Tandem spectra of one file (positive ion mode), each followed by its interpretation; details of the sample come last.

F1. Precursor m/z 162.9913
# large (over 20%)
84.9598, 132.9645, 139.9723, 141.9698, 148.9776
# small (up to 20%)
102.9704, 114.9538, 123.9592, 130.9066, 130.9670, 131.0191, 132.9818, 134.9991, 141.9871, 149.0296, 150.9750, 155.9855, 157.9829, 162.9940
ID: Likely inorganic or metal-containing ion. Retention time: 106 s.

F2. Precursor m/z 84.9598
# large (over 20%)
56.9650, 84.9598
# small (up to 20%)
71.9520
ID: Likely inorganic or metal-containing ion. This scan alone may not settle the call. Retention time: 106 s.

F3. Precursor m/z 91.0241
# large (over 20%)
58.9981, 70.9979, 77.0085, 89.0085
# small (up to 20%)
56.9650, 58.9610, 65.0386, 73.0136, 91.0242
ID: Mass differences fit H2O to 73.0136, CH4O to 58.9981. Retention time: 106 s.

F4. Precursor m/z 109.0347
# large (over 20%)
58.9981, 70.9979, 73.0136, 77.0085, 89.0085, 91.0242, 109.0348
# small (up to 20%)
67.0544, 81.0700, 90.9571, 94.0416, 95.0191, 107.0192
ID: Reads as magnesium adduct ion (MgCH9O4+). Retention time: 106 s.

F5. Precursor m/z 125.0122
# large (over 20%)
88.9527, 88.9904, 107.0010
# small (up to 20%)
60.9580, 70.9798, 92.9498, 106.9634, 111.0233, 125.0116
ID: Mass differences fit H2O to 107.0010, 2 H2O to 88.9904, 3 H2O to 70.9798. Retention time: 107 s.

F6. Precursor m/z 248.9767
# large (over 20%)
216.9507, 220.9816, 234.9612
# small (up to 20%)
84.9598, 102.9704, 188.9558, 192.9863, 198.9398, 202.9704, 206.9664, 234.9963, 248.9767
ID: Likely inorganic or metal-containing ion. Retention time: 107 s.

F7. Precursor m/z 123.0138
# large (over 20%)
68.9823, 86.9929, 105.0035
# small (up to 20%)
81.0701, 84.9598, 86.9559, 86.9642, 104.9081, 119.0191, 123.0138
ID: Reads as magnesium adduct ion (MgCH7O5+). Retention time: 108 s.

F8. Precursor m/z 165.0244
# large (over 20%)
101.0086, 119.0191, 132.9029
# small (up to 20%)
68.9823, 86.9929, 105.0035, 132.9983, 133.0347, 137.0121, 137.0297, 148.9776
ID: Reads as magnesium adduct ion (MgC3H9O6+). Retention time: 109 s.

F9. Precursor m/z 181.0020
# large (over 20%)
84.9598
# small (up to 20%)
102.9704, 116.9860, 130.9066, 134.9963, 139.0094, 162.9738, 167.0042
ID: Likely inorganic or metal-containing ion. Retention time: 109 s.

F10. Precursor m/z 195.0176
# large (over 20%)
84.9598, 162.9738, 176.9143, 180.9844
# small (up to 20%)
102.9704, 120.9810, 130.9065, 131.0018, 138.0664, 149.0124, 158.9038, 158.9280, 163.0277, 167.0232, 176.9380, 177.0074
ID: Likely inorganic or metal-containing ion. Retention time: 111 s.

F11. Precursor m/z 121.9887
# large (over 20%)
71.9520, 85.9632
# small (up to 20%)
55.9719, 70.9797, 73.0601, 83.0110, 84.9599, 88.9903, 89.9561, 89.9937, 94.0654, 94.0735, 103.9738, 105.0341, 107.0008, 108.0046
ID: Likely inorganic or metal-containing ion. Retention time: 112 s.

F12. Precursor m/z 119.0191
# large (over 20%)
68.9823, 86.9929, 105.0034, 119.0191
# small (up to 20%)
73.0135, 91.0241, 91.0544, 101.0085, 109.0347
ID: Reads as magnesium adduct ion (MgC2H7O4+). Retention time: 113 s.

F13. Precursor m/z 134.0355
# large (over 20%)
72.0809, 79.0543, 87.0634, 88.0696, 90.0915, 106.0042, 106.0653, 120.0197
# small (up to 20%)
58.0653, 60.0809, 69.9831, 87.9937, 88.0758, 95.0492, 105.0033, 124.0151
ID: Tentative composition C6H4N3O+. Possibly formed in the source. Retention time: 113 s.

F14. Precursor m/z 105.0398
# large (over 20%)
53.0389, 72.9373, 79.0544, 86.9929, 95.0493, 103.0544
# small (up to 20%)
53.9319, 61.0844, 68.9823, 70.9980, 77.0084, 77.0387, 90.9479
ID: Not annotated. Retention time: 116 s.

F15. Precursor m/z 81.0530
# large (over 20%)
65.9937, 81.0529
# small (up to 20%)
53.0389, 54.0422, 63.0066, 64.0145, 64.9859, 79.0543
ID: Tentative composition C5H6N+. The selected precursor is its M+1 isotope peak. Retention time: 117 s.

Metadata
MS platform: Q Exactive HF
Preparation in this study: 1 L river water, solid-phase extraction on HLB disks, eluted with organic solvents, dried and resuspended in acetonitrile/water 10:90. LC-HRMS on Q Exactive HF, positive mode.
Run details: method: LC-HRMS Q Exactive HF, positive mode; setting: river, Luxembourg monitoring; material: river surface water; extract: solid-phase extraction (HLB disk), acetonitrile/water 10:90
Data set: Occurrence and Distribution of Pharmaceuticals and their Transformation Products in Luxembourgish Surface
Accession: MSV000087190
